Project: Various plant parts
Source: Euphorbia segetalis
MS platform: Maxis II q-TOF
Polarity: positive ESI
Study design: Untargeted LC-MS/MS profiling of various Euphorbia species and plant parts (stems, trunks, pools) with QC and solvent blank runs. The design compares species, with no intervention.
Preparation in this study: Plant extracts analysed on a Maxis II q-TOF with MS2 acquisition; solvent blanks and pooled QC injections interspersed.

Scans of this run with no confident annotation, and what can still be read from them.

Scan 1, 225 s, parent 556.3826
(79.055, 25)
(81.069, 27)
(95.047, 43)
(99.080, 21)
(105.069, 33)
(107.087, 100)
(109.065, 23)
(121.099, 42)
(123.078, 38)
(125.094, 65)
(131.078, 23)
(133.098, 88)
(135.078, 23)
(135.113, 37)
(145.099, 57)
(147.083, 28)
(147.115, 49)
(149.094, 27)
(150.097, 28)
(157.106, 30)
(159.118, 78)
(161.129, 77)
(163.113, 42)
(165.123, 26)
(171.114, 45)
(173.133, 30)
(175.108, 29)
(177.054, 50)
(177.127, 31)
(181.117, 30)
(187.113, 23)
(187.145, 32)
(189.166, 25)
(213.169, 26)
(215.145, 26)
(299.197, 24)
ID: Ion formula C30H54NO8+; adduct and structure open. This scan alone may not settle the call. Some main peaks are unassigned, so the spectrum may be mixed.

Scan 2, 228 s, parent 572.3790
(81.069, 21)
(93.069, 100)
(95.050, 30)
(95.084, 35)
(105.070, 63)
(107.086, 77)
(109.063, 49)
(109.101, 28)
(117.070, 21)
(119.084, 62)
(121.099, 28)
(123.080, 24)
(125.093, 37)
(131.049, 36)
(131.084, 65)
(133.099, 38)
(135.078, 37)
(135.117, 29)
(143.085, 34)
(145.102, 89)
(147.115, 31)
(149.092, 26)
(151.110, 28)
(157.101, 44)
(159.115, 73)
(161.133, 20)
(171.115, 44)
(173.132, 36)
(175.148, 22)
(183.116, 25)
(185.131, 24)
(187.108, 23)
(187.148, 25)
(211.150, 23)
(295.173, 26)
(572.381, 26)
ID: Tentative composition C30H54NO9+. This scan alone may not settle the call.

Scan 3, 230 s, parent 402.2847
(79.056, 10)
(81.070, 14) "C6H9+"
(91.055, 13) "C7H7+"
(93.073, 9)
(95.086, 8) "C7H11+"
(105.069, 12) "C8H9+"
(107.084, 13)
(109.100, 13)
(117.069, 19) "C9H9+"
(119.085, 15) "C9H11+"
(121.101, 20)
(131.084, 11)
(133.099, 23)
(135.116, 16) "C10H15+"
(145.099, 11)
(147.116, 38) "C11H15+"
(149.133, 15) "C11H17+"
(157.105, 9)
(159.118, 33)
(161.131, 22)
(171.115, 10)
(173.131, 24)
(199.147, 20) "C15H19+"
(213.161, 11)
(229.144, 14)
(241.194, 24) "C18H25+ (loss of C3H15NO6)"
(259.205, 99) "C18H27O+ (loss of C3H13NO5)"
(260.210, 13)
(269.175, 18) "C15H25O4+ (loss of C6H15NO2)"
(275.199, 22) "C18H27O2+ (loss of C3H13NO4)"
(277.219, 11)
(293.211, 9) "C18H29O3+ (loss of C3H11NO3)"
(309.211, 9)
(333.242, 23)
(351.254, 100)
(352.257, 13)
ID: Ion C21H40NO6+, likely [M+NH4]+ of C21H36O6; structure open. Confidence 0.98.

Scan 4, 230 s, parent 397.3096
(81.072, 5)
(95.085, 7) "C7H11+"
(107.086, 4) "C8H11+"
(109.069, 5)
(109.101, 7) "C8H13+"
(119.086, 7) "C9H11+"
(121.101, 7)
(135.118, 6)
(145.100, 6) "C11H13+"
(147.117, 8) "C11H15+"
(149.023, 16)
(159.115, 5)
(161.130, 9)
(163.149, 12)
(175.150, 5)
(189.128, 4)
(189.162, 10) "C14H21+"
(191.141, 7)
(201.165, 11)
(215.178, 18)
(217.195, 100) "C16H25+ (loss of C11H16O2)"
(218.196, 11)
(233.190, 12) "C16H25O+ (loss of C11H16O)"
(234.193, 4)
(379.303, 20)
(397.311, 58) "C27H41O2+ precursor"
ID: Tentative composition C27H41O2+. This spectrum alone may not be enough to confirm it. Confidence 0.63.

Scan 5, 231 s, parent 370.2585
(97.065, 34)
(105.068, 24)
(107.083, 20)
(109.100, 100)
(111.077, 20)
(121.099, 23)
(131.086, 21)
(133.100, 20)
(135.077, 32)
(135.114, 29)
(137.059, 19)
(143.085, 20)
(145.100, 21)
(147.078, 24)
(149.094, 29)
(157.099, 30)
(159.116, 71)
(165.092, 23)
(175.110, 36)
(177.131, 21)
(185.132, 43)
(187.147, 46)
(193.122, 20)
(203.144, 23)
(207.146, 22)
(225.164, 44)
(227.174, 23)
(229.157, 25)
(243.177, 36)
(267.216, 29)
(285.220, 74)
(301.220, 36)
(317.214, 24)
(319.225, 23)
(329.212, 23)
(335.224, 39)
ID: Tentative composition C20H36NO5+.

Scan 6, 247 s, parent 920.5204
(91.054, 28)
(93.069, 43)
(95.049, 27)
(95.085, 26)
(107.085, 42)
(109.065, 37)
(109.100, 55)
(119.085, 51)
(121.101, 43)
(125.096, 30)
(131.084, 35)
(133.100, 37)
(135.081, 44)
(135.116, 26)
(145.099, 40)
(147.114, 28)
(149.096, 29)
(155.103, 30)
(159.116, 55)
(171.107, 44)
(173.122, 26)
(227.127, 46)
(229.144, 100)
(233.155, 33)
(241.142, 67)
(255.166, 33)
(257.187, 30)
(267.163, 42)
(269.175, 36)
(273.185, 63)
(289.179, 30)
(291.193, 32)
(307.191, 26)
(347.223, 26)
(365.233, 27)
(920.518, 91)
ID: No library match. No formula scored well. Small ions: 159.116 C12H15+, 149.096 C10H13O+, 135.116 C10H15+, 135.081 C9H11O+, 125.096 C8H13O+, 119.085 C9H11+, 107.085 C8H11+, 95.085 C7H11+, 95.049 C6H7O+, 93.069 C7H9+, 91.054 C7H7+. Possible markers: 91.054 (benzyl or tropylium).

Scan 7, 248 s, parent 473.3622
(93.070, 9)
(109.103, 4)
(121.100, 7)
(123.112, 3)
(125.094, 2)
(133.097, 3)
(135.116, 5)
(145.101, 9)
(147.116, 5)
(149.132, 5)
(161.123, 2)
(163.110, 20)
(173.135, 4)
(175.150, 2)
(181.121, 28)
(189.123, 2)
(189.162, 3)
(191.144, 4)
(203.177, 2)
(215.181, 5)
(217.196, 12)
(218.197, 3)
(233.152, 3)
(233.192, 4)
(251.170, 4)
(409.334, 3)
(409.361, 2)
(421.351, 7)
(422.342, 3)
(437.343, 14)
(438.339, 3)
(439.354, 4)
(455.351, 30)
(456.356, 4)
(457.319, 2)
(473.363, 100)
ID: Ion formula C30H49O4+; adduct and structure open. This scan alone may not settle the call.

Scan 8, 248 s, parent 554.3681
(95.086, 37) "C7H11+"
(105.068, 46)
(107.085, 60) "C8H11+"
(109.100, 63) "C8H13+"
(119.083, 30)
(121.102, 36)
(125.096, 30) "C8H13O+"
(129.065, 18)
(131.084, 25) "C10H11+"
(133.099, 48)
(135.077, 35)
(135.116, 37) "C10H15+"
(143.086, 18) "C11H11+"
(145.103, 32)
(149.094, 25)
(151.107, 31)
(159.116, 43) "C12H15+"
(161.133, 53) "C12H17+"
(165.126, 28)
(171.117, 30) "C13H15+"
(173.129, 23)
(175.148, 20) "C13H19+"
(177.129, 20)
(185.130, 24)
(187.146, 28)
(189.127, 26) "C13H17O+"
(203.182, 24)
(235.140, 21)
(247.206, 32) "C17H27O+"
(275.203, 38)
(309.206, 100) "C18H29O4+"
(313.180, 27)
(415.210, 18)
(417.219, 22)
(485.322, 21)
(554.372, 25) "C30H52NO8+ precursor"
ID: Tentative composition C30H52NO8+. Confidence 0.84.

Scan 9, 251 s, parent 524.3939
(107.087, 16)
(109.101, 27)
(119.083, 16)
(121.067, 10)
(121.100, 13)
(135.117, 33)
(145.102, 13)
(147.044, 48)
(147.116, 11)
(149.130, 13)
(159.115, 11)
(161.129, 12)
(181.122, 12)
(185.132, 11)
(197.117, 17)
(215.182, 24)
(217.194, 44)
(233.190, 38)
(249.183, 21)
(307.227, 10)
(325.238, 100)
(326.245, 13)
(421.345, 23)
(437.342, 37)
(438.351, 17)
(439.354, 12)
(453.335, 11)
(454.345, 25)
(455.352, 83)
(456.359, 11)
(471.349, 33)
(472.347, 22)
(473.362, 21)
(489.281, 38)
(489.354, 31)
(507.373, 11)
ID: Ion C30H54NO6+, likely [M+NH4]+ of C30H50O6; structure open.

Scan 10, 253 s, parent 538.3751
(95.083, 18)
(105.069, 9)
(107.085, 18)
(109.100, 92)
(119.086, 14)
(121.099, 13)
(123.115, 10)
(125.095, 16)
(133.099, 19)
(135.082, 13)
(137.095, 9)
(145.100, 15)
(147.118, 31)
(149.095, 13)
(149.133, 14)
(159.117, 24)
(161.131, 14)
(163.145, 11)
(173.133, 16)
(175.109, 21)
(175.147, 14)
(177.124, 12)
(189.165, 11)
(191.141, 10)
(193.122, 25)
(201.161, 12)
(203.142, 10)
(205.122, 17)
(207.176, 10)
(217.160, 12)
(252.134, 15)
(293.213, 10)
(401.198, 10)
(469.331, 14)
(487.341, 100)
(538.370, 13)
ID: Ion C30H52NO7+, likely [M+NH4]+ of C30H48O7; structure open.

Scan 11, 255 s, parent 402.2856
(79.055, 5)
(81.070, 5) "C6H9+"
(91.053, 8)
(93.070, 13) "C7H9+"
(95.085, 8) "C7H11+"
(105.069, 6) "C8H9+"
(107.085, 10) "C8H11+"
(109.100, 8)
(117.069, 5) "C9H9+"
(119.086, 13) "C9H11+"
(121.102, 17)
(131.085, 11) "C10H11+"
(133.101, 24)
(135.115, 13)
(145.101, 8) "C11H13+"
(147.116, 23) "C11H15+"
(149.130, 13)
(159.116, 24) "C12H15+"
(161.132, 12) "C12H17+"
(173.132, 13) "C13H17+"
(175.148, 6) "C13H19+"
(185.132, 6) "C14H17+"
(195.138, 5) "C12H19O2+"
(199.149, 7)
(229.143, 14) "C12H21O4+ (loss of C9H19NO2)"
(241.195, 23) "C18H25+ (loss of C3H15NO6)"
(259.206, 68) "C18H27O+ (loss of C3H13NO5)"
(260.210, 10)
(269.175, 31) "C15H25O4+ (loss of C6H15NO2)"
(275.201, 24)
(277.217, 5) "C18H29O2+ (loss of C3H11NO4)"
(309.209, 12)
(333.244, 13)
(351.254, 100)
(352.256, 16)
(367.251, 5)
ID: Ion C21H40NO6+, likely [M+NH4]+ of C21H36O6; structure open. Confidence 0.98.

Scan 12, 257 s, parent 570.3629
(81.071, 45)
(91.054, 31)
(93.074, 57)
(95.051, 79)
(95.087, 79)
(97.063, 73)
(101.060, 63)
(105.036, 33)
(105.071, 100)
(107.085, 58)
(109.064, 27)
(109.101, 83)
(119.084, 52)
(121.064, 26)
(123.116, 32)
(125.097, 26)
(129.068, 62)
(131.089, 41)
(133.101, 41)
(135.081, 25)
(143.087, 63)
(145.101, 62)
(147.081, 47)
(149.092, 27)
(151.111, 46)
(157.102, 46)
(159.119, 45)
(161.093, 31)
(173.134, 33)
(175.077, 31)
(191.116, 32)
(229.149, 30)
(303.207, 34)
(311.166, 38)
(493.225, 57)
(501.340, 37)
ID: Ion formula C30H52NO9+; adduct and structure open. This scan alone may not settle the call.

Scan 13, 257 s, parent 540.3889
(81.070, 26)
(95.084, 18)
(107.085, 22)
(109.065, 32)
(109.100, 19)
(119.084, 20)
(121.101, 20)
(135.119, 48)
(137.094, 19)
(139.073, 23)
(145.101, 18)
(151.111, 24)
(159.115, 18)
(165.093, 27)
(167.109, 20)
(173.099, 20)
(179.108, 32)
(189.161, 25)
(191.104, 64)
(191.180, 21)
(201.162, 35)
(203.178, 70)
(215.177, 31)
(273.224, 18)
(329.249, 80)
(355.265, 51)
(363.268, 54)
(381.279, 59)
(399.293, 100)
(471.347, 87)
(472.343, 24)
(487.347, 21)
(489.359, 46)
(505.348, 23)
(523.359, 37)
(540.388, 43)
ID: Ion formula C30H54NO7+; adduct and structure open. This scan alone may not settle the call.

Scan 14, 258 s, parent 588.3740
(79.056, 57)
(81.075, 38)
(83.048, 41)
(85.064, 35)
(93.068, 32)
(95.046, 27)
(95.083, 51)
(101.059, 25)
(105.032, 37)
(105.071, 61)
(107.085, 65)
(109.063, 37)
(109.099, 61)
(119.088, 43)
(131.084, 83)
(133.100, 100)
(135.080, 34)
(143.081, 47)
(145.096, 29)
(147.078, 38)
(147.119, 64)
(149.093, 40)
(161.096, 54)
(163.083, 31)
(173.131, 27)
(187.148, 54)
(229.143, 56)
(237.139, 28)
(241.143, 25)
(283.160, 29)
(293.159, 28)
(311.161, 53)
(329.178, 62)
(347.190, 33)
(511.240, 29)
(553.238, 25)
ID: Tentative composition C30H54NO10+. This ion alone may not settle the call.

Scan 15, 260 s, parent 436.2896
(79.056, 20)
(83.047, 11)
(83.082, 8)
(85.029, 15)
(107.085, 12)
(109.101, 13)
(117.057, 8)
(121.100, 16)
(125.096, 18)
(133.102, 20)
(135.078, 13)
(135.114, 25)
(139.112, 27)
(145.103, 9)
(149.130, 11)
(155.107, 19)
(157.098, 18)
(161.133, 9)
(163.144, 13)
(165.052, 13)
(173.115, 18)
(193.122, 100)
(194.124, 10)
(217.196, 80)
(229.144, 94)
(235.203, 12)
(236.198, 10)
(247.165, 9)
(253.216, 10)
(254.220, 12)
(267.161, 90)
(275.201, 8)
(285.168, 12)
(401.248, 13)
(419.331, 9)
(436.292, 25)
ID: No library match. No formula scored well. Small ions: 163.144 C7H19N2O2+, 155.107 C9H15O2+, 139.112 C9H15O+, 125.096 C8H13O+, 109.101 C8H13+, 107.085 C8H11+, 85.029 C4H5O2+.
